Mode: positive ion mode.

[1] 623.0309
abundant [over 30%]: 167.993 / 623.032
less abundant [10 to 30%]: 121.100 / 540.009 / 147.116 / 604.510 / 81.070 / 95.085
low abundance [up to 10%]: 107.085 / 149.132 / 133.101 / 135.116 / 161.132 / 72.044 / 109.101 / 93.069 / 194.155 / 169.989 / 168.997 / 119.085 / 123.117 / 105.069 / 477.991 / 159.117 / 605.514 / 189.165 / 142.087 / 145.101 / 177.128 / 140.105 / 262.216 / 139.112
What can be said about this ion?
Small ions: 161.132 C12H17+, 159.117 C12H15+, 149.132 C11H17+, 147.116 C11H15+, 135.116 C10H15+, 133.101 C10H13+, 123.117 C9H15+, 121.100 C9H13+, 119.085 C9H11+, 109.101 C8H13+, 107.085 C8H11+, 105.069 C8H9+, 95.085 C7H11+, 93.069 C7H9+, 81.070 C6H9+, 72.044 C3H6NO+. Observed at 1087 s.

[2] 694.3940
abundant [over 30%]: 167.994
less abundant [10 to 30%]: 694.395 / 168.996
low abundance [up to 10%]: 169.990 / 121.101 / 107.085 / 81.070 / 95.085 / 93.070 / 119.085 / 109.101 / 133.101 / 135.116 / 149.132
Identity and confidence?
Small ions: 135.116 C10H15+, 133.101 C10H13+, 121.101 C9H13+, 119.085 C9H11+, 109.101 C8H13+, 107.085 C8H11+, 95.085 C7H11+, 93.070 C7H9+, 81.070 C6H9+. Observed at 1098 s.

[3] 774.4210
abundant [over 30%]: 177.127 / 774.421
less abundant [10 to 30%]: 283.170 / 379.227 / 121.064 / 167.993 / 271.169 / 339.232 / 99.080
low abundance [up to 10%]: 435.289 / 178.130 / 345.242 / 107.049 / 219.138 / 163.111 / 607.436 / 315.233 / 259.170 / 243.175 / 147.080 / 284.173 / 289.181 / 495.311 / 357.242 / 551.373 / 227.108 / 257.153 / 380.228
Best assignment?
Small ions: 121.064 C8H9O+, 107.049 C7H7O+, 99.080 C6H11O+. Observed at 1103 s.

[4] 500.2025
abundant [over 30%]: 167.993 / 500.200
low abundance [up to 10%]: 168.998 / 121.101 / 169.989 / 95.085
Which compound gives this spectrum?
Small ions: 121.101 C9H13+, 95.085 C7H11+. Observed at 1107 s.

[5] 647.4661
abundant [over 30%]: 283.169 [C19H23O2+]
less abundant [10 to 30%]: 339.232 [C23H31O2+] / 647.466 [C42H63O5+ precursor] / 284.172 / 177.127 [C12H17O+]
low abundance [up to 10%]: 340.235 / 175.111 [C12H15O+]
Annotation?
Tentative composition C42H63O5+. Likely class: Benzene and substituted derivatives. Confidence 0.67. Observed at 1115 s.

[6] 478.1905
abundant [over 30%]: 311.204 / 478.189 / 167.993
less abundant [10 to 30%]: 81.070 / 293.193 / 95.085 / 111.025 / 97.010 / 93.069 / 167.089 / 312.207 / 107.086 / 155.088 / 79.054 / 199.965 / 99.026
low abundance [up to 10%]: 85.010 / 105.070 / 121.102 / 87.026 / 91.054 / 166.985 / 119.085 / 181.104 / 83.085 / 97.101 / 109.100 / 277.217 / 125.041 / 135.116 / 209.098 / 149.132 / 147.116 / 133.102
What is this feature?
Small ions: 135.116 C10H15+, 121.102 C9H13+, 119.085 C9H11+, 109.100 C8H13+, 107.086 C8H11+, 105.070 C8H9+, 97.101 C7H13+, 95.085 C7H11+, 93.069 C7H9+, 91.054 C7H7+, 83.085 C6H11+, 81.070 C6H9+, 79.054 C6H7+. Observed at 1125 s.

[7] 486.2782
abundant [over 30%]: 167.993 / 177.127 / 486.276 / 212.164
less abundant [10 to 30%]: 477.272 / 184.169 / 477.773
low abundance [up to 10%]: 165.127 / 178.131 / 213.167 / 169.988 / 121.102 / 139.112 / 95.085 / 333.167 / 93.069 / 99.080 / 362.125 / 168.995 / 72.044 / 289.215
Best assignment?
Small ions: 139.112 C9H15O+, 95.085 C7H11+, 72.044 C3H6NO+. Observed at 1126 s.

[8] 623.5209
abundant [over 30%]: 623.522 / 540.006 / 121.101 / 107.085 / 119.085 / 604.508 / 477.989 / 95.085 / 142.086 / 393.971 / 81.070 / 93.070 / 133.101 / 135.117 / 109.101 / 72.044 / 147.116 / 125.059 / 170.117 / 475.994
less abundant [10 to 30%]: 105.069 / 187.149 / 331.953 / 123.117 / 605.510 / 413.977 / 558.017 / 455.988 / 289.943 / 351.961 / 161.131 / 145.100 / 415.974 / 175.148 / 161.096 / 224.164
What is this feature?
Small ions: 170.117 C9H16NO2+, 147.116 C11H15+, 142.086 C7H12NO2+, 135.117 C10H15+, 133.101 C10H13+, 125.059 C7H9O2+, 123.117 C9H15+, 121.101 C9H13+, 119.085 C9H11+, 109.101 C8H13+, 107.085 C8H11+, 105.069 C8H9+, 95.085 C7H11+, 93.070 C7H9+, 81.070 C6H9+, 72.044 C3H6NO+. Observed at 1133 s.

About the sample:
Source: Burkholderia cenocepacia
MS platform: impact II
Strain: J2315
Extract: C18 SPE
Medium: M9 minimal medium
Method: positive mode, impact II
Data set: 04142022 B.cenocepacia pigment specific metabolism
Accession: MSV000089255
